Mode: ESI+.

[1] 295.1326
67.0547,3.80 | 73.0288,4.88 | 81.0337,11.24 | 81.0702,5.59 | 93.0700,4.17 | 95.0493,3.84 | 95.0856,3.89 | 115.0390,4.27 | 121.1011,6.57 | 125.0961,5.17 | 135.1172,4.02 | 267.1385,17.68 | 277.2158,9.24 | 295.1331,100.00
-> Neutral losses: CO to 267.1385. By mass alone: 135.1172 C10H15+, 125.0961 C8H13O+, 121.1011 C9H13+, 115.0390 C5H7O3+, 95.0856 C7H11+, 95.0493 C6H7O+, 93.0700 C7H9+, 81.0702 C6H9+, 81.0337 C5H5O+, 73.0288 C3H5O2+, 67.0547 C5H7+. No confident formula. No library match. It comes off at 464 s.

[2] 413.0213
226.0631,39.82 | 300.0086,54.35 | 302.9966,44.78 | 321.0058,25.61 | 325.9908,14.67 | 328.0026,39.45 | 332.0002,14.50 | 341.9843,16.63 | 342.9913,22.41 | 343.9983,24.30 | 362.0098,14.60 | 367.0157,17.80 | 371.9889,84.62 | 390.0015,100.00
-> Neutral losses: CH2O2 to 367.0157. No confident formula. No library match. It comes off at 464 s.

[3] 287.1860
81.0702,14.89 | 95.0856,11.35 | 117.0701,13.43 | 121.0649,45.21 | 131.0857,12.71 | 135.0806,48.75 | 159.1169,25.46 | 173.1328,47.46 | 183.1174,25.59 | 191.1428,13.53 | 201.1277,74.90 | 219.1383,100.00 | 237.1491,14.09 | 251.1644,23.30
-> Ion C15H27O5+, likely [M+H]+ of C15H26O5; structure open. Estimated probability 0.72. It comes off at 484 s.
Peaks: 81.0702: C6H9+; 95.0856: C7H11+; 117.0701: C9H9+; 121.0649: C8H9O+; 131.0857: C10H11+; 135.0806: C9H11O+; 159.1169: C12H15+; 173.1328: C13H17+; 183.1174: C14H15+; 191.1428: C13H19O+ loss of C2H8O4; 201.1277: C14H17O+ loss of CH10O4; 219.1383: C14H19O2+ loss of CH8O3; 237.1491: C14H21O3+ loss of CH6O2; 251.1644: C15H23O3+ loss of 2 H2O

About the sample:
Mass spectrometer: Q Exactive
This injection: method: reverse phase C18, positive ESI, Q Exactive; material: Ketchup; extract: methanol-water 1:1
Project: Burger ingredients common human diet
